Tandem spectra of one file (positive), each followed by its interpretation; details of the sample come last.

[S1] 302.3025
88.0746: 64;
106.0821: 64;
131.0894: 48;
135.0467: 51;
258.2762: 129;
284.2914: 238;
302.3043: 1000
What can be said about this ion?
Best ion formula, uncertain: C18H40NO2+. A better scan would help confirm this. Elutes at 4.7 min.

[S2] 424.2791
98.9856: 66;
127.1122: 72;
147.1170: 67 <C11H15+>;
155.0093: 149 <C3H8O5P+>;
165.0912: 72 <C10H13O2+>;
252.2680: 1000 <C17H34N+>;
253.2731: 154;
270.2795: 205;
271.2873: 79;
322.3143: 166
Identity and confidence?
Probably LPE O-15:1, C20H42NO6P, as [M+H]+. (p = 0.83). Elutes at 5.1 min.

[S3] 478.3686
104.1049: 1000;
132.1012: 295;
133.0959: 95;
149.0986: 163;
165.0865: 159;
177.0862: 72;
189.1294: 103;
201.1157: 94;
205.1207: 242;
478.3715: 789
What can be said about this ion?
Low-mass fragments fit 133.0959 C5H13N2O2+. Elutes at 4.9 min.

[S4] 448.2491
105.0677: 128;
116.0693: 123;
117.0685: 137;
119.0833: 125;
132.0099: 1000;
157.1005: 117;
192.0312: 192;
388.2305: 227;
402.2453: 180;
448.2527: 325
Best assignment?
Mass differences fit CH2O2 to 402.2453, C2H4O2 to 388.2305. Low-mass fragments fit 157.1005 C12H13+, 116.0693 C5H10NO2+. Elutes at 4.7 min.

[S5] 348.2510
123.0428: 1000 <C7H7O2+>;
124.0474: 66;
137.0608: 83;
145.0630: 50;
149.0580: 177;
163.0762: 165;
177.0891: 45;
212.2375: 50 <C14H30N+>;
275.1600: 66;
348.2527: 224 <C21H34NO3+ precursor>
Best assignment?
Best ion formula, uncertain: C21H34NO3+. A better scan would help confirm this. (p = 0.75). Elutes at 4.8 min.

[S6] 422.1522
201.0835: 47;
242.1093: 86;
256.1231: 126 <C15H15FN3+>;
270.1404: 1000;
271.1424: 164;
284.1565: 287;
285.1569: 48;
342.1621: 76;
344.1752: 132 <C19H23FN3O2+ (loss of CH2O2S)>;
422.1534: 369 <C20H25FN3O4S+ precursor>
Identity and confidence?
Tentatively CC(C)c1nc(N(C)S(C)(=O)=O)nc(-c2ccc(F)cc2)c1C=CC1OCCO1 or a related isomer (C20H24FN3O4S, [M+H]+). (p = 0.52). Elutes at 4.7 min.

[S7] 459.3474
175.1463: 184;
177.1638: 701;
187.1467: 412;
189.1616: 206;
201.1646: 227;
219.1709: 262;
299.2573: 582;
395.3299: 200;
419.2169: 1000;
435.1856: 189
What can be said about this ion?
Unassigned. Elutes at 5.0 min.

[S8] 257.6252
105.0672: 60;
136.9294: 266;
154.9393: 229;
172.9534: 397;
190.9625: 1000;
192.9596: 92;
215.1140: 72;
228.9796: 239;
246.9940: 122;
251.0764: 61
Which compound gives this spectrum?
Likely inorganic or metal-containing ion. (p = 0.80). Elutes at 5.0 min.

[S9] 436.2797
95.0851: 84 <C7H11+>;
98.9837: 67 <H4O4P+>;
109.0966: 83;
155.0093: 134 <C3H8O5P+>;
264.2675: 1000 <C18H34N+>;
265.2716: 222;
266.2776: 76;
282.2793: 427 <C18H36NO+>;
283.2842: 59;
362.2429: 113 <C18H37NO4P+ (loss of C3H6O2)>
Which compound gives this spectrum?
Best ion formula, uncertain: C21H43NO6P+. (p = 0.67). Elutes at 5.1 min.

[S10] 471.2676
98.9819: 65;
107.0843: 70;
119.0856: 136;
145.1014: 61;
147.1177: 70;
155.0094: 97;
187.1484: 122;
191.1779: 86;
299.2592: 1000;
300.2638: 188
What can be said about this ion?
Best ion formula, uncertain: C21H44O9P+. Elutes at 5.1 min.

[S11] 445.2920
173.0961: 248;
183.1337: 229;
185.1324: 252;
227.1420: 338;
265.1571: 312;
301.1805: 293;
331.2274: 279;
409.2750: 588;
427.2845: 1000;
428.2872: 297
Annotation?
The ion is C27H41O5+. A better scan would help confirm this. Elutes at 4.6 min.

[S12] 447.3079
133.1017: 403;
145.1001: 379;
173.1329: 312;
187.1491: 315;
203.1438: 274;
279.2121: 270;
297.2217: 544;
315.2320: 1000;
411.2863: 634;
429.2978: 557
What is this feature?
Mass differences fit H2O to 429.2978. Low-mass fragments fit 145.1001 C11H13+. Elutes at 4.9 min.

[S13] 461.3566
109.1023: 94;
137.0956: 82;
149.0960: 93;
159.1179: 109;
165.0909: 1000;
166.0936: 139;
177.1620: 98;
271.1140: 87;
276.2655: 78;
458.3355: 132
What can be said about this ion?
Low-mass fragments fit 165.0909 C10H13O2+, 149.0960 C10H13O+, 137.0956 C9H13O+. Elutes at 4.6 min.

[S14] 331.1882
173.0597: 218 <C11H9O2+>;
191.1064: 281 <C12H15O2+>;
197.0961: 216 <C14H13O+>;
215.1065: 1000 <C14H15O2+>;
216.1103: 161;
225.1268: 303 <C16H17O+>;
229.1215: 179 <C15H17O2+>;
243.1387: 195;
267.1744: 335 <C19H23O+ (loss of CH2O2 + H2O)>;
285.1856: 408
Which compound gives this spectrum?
Tentatively CC(C)c1cc(O)c2c(c1O)C1CC3C(C)(C)CCCC23C(=O)O1 or a related isomer (C20H26O4, [M+H]+). (p = 0.51). Elutes at 5.0 min.
Ranked candidates for C20H26O4 [M+H]+: Carnosol, CC(C)c1cc2c(c(O)c1O)C13CCCC(C)(C)C1CC2OC3=O, p=0.30; CC(C)c1cc2c(c(O)c1O)C1C3CCC(C)(C)C1CC2OC3=O, p=0.05; CC(C)c1cc(O)c2c(c1O)C1CC3C(C)(C)CCCC23C(=O)O1, p=0.04; CC(C)C1=CC(=O)C2=C(CCC3C(C)(C)CCCC23C(=O)O)C1=O, p=0.03; none of these, p=0.58

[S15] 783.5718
319.2401: 60 <C24H31+>;
337.2533: 364;
338.2560: 97;
339.2674: 105 <C24H35O+>;
355.2632: 938 <C24H35O2+>;
356.2672: 320;
357.2783: 1000 <C24H37O2+>;
358.2818: 248;
373.2738: 466 <C24H37O3+>;
374.2784: 130
Identity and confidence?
Tentatively CC(CCC(=O)O)C1CCC2C3C(O)CC4CC(OC(=O)CCC(C)C5CCC6C7C(O)CC8CC(O)CCC8(C)C7CC(O)C56C)CCC4(C)C3CCC12C or a related isomer (C48H78O8, [M+H]+). (p = 0.52). Elutes at 4.9 min.
Ranked candidates for C48H78O8 [M+H]+: CC(CCC(=O)O)C1CCC2C3C(O)CC4CC(OC(=O)CCC(C)C5CCC6C7C(O)CC8CC(O)CCC8(C)C7CC(O)C56C)CCC4(C)C3CCC12C, p=0.21; CC(CCC(=O)OC1CCC2(C)C(C1)CC(O)C1C2CC(O)C2(C)C(C(C)CCC(=O)O)CCC12)C1CCC2C3CCC4CC(O)CCC4(C)C3CC(O)C12C, p=0.10; CC(CCC(=O)OC1CCC2(C)C(C1)CC(O)C1C2CC(O)C2(C)C(C(C)CCC(=O)O)CCC12)C1CCC2C3C(O)CC4CC(O)CCC4(C)C3CCC12C, p=0.07; none of these, p=0.62

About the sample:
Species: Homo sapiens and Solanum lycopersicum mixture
Acquired on: maXis
Preparation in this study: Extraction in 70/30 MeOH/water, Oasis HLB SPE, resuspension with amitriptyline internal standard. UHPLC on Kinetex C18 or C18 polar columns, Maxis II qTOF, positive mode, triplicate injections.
Sample: serum percent: 50; extract: 70/30 methanol/water, SPE Oasis HLB; material: mixture of human serum (NIST SRM 1950), human fecal extracts and tomato seedling extract
Project: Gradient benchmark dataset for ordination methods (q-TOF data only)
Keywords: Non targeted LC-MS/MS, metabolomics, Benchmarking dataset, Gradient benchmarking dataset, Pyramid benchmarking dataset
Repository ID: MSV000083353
